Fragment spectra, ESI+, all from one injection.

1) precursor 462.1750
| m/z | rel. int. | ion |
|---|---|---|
| 311.0532 | 6 |  |
| 356.1470 | 12 |  |
| 374.1575 | 9 |  |
| 384.1417 | 18 |  |
| 400.1366 | 31 |  |
| 400.1727 | 15 | C20H27NNaO6+ (loss of CH2O3) |
| 426.1520 | 15 |  |
| 443.2949 | 13 |  |
| 444.1624 | 100 | C21H27NNaO8+ (loss of H2O) |
| 444.2989 | 7 |  |
Best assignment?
Ion formula probably C21H29NNaO9+. Confidence 0.56. Observed at 1597 s.

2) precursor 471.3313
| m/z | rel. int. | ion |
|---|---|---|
| 165.0909 | 10 | C10H13O2+ |
| 209.1172 | 5 | C12H17O3+ |
| 271.1541 | 4 | C14H23O5+ |
| 277.2163 | 17 | C18H29O2+ |
| 278.2196 | 5 |  |
| 315.1803 | 7 | C16H27O6+ |
| 321.2425 | 5 | C20H33O3+ |
| 359.2064 | 100 | C18H31O7+ |
| 360.2096 | 25 |  |
Best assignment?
[M+H]+ of C26H46O7; a weak lead is CC(C)(C)CC(C)(C)c1ccc(OCCOCCOCCOCCOCCOCCO)cc1 or something close to it. Confidence 0.52. Observed at 364 s.
Possible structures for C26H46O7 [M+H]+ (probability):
CC(C)(C)CC(C)(C)c1ccc(OCCOCCOCCOCCOCCOCCO)cc1, p=0.35
none of these, p=0.65

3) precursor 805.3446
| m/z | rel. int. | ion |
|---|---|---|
| 293.1229 | 13 |  |
| 350.1804 | 22 |  |
| 394.1700 | 58 |  |
| 412.1804 | 100 |  |
| 495.2169 | 15 |  |
| 513.2272 | 62 |  |
| 669.3277 | 18 |  |
| 761.3173 | 14 |  |
| 787.3327 | 15 | C34H47N10O12+ (loss of H2O) |
| 788.3159 | 14 | C34H46N9O13+ (loss of NH3) |
Annotation?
[M+H]+ of C34H48N10O13; a weak lead is Dibenarthin, CC(O)C(NC(=O)C(CCCNC(=N)N)NC(=O)c1cccc(O)c1O)C(=O)OC(C)C(NC(=O)C(CCCNC(=N)N)NC(=O)c1cccc(O)c1O)C(=O)O or something close to it. Likely class: Carboxylic acids and derivatives. Confidence 0.52. Observed at 1446 s.
Possible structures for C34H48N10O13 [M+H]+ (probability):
Dibenarthin, CC(O)C(NC(=O)C(CCCNC(=N)N)NC(=O)c1cccc(O)c1O)C(=O)OC(C)C(NC(=O)C(CCCNC(=N)N)NC(=O)c1cccc(O)c1O)C(=O)O, p=0.37
none of these, p=0.63

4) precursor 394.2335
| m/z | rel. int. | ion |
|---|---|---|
| 120.0800 | 85 | C8H10N+ |
| 249.1586 | 8 | C14H21N2O2+ |
| 277.1534 | 100 | C15H21N2O3+ |
| 295.1639 | 12 | C15H23N2O4+ (loss of C5H9NO) |
| 376.2211 | 15 | C20H30N3O4+ (loss of H2O) |
Annotation?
[M+H]+ of C20H31N3O5; a weak lead is Valistatin, CC(C)C(NC(=O)C(NC(=O)C(O)C(N)Cc1ccccc1)C(C)C)C(=O)O or something close to it. Confidence 0.51. Observed at 2068 s.
Possible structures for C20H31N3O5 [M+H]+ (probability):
Valistatin, CC(C)C(NC(=O)C(NC(=O)C(O)C(N)Cc1ccccc1)C(C)C)C(=O)O, p=0.34
none of these, p=0.66

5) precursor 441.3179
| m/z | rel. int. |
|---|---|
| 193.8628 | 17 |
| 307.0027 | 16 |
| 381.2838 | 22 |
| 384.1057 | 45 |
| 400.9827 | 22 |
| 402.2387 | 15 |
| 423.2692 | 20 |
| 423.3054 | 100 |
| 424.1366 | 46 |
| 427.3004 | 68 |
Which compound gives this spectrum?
[M+H]+ of C21H40N6O4; a weak lead is Leupeptin Pr-LL, CCC(=O)NC(CC(C)C)C(=O)NC(CC(C)C)C(=O)NC(C=O)CCCNC(=N)N or something close to it. Much of the strong signal is not assigned to this ion. Observed at 1799 s.

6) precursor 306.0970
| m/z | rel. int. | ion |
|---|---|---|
| 114.0548 | 12 | C5H8NO2+ |
| 229.0496 | 8 | C13H9O4+ (loss of C2H7NO2) |
| 243.0654 | 5 | C14H11O4+ (loss of CH5NO2) |
| 244.0970 | 5 | C14H14NO3+ (loss of CH2O3) |
| 245.0809 | 58 | C14H13O4+ (loss of CH3NO2) |
| 260.0918 | 100 | C14H14NO4+ (loss of CH2O2) |
| 261.0757 | 5 | C14H13O5+ (loss of CH3NO) |
| 271.0601 | 6 | C15H11O5+ (loss of H2O + NH3) |
| 289.0707 | 35 | C15H13O6+ (loss of NH3) |
| 306.0972 | 62 | precursor |
Annotation?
Ion formula probably C15H16NO6+. Confidence 0.88. Observed at 2219 s.

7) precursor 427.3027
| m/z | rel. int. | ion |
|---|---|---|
| 367.2695 | 14 | C19H35N4O3+ (loss of CH4N2O) |
| 409.2909 | 100 | C20H37N6O3+ (loss of H2O) |
What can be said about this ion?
Likely leupeptin, CC(=O)NC(CC(C)C)C(=O)NC(CC(C)C)C(=O)NC(C=O)CCCNC(=N)N or a close isomer (C20H38N6O4, [M+H]+). Confidence 0.84. Observed at 1981 s.
Possible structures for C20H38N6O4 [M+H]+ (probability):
leupeptin, CC(=O)NC(CC(C)C)C(=O)NC(CC(C)C)C(=O)NC(C=O)CCCNC(=N)N, p=0.84
Acetyl-leucyl-isoleucyl-argininal, CCC(C)C(NC(=O)C(CC(C)C)NC(C)=O)C(=O)NC(C=O)CCCNC(=N)N, p=0.04
none of these, p=0.12

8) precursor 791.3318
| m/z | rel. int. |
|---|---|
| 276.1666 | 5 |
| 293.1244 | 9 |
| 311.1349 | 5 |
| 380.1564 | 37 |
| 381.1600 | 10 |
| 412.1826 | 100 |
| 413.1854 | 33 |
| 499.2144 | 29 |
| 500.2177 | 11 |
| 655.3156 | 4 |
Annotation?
Ion C33H47N10O13+, likely [M+H]+ of C33H46N10O13; structure open. Confidence 0.84. Observed at 1370 s.

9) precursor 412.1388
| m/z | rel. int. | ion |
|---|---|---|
| 293.1032 | 6 | C15H17O6+ |
| 328.1164 | 14 | C18H18NO5+ (loss of C4H4O2) |
| 332.1264 | 35 | C21H18NO3+ (loss of CH4O4) |
| 334.1057 | 10 | C20H16NO4+ (loss of C2H6O3) |
| 342.1319 | 5 | C19H20NO5+ (loss of C3H2O2) |
| 350.1368 | 48 | C21H20NO4+ (loss of CH2O3) |
| 352.1160 | 7 | C20H18NO5+ (loss of C2H4O2) |
| 370.1265 | 8 | C20H20NO6+ (loss of C2H2O) |
| 376.1160 | 6 | C22H18NO5+ (loss of 2 H2O) |
| 394.1263 | 100 | C22H20NO6+ (loss of H2O) |
Annotation?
Ion C22H22NO7+, likely [M+H]+ of C22H21NO7; structure open. Confidence 0.85. Observed at 2053 s.

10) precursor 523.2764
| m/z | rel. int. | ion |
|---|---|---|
| 178.2058 | 5 |  |
| 193.8551 | 10 |  |
| 247.1290 | 11 | C10H19N2O5+ |
| 277.1548 | 32 | C15H21N2O3+ |
| 306.9869 | 9 |  |
| 362.2437 | 6 | C20H32N3O3+ |
| 390.2387 | 100 | C21H32N3O4+ |
| 400.9617 | 11 |  |
| 429.0885 | 29 |  |
| 505.2653 | 6 | C25H37N4O7+ (loss of H2O) |
What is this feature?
Ion formula probably C25H39N4O8+. Confidence 0.88. Observed at 2161 s.

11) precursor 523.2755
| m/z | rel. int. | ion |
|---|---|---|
| 247.1286 | 27 | C10H19N2O5+ |
| 259.1438 | 8 | C15H19N2O2+ |
| 277.1544 | 26 | C15H21N2O3+ |
| 348.2277 | 8 | C19H30N3O3+ |
| 376.2226 | 100 | C20H30N3O4+ |
| 505.2649 | 9 | C25H37N4O7+ (loss of H2O) |
Annotation?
Ion C25H39N4O8+, likely [M+H]+ of C25H38N4O8; structure open. Confidence 0.82. Observed at 1838 s.

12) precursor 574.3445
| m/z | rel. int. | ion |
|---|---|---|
| 211.1441 | 10 | C11H19N2O2+ |
| 215.1026 | 9 | C9H15N2O4+ |
| 229.1547 | 6 | C11H21N2O3+ |
| 328.2231 | 54 | C16H30N3O4+ |
| 346.1972 | 26 | C15H28N3O6+ |
| 443.2499 | 100 |  |
| 457.2653 | 11 | C21H37N4O7+ |
| 461.2602 | 8 |  |
| 528.3389 | 11 | C25H46N5O7+ (loss of CH2O2) |
| 556.3337 | 34 | C26H46N5O8+ (loss of H2O) |
What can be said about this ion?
Ion formula probably C26H48N5O9+. Confidence 0.56. Observed at 2193 s.

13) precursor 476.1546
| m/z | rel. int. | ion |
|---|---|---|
| 398.1230 | 8 | C21H20NO7+ (loss of C2H6O3) |
| 416.1333 | 100 | C21H22NO8+ (loss of C2H4O2) |
| 458.1437 | 13 | C23H24NO9+ (loss of H2O) |
Annotation?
Ion formula probably C23H26NO10+. Confidence 0.69. Observed at 1902 s.

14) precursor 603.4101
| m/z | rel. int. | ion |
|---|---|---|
| 233.1900 | 12 | C16H25O+ |
| 277.2163 | 64 | C18H29O2+ |
| 279.1592 | 11 | C16H23O4+ |
| 299.1854 | 13 | C16H27O5+ |
| 321.2426 | 56 | C20H33O3+ |
| 403.2326 | 13 | C20H35O8+ |
| 447.2588 | 10 | C22H39O9+ |
| 491.2850 | 100 | C24H43O10+ |
| 515.3578 | 25 | C28H51O8+ (loss of C4H8O2) |
| 559.3842 | 34 | C30H55O9+ (loss of C2H4O) |
Best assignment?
Ion formula probably C32H59O10+. Confidence 0.63. Observed at 355 s.

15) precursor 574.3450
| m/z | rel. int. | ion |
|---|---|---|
| 211.1441 | 10 | C11H19N2O2+ |
| 215.1027 | 9 | C9H15N2O4+ |
| 229.1548 | 6 | C11H21N2O3+ |
| 328.2231 | 53 | C16H30N3O4+ |
| 346.1973 | 28 | C15H28N3O6+ |
| 429.0887 | 5 |  |
| 443.2500 | 100 |  |
| 461.2602 | 5 |  |
| 528.3392 | 9 | C25H46N5O7+ (loss of CH2O2) |
| 556.3339 | 29 | C26H46N5O8+ (loss of H2O) |
What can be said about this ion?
Ion formula probably C26H48N5O9+. Confidence 0.56. Observed at 2235 s.

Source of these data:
Organism: Streptomyces sp. MBT76
Acquired on: LTQ Orbitrap
Run details: method: LTQ Orbitrap, DDA
Data set: Qinichelins, novel catecholate-hydroxamate siderophores
Accession: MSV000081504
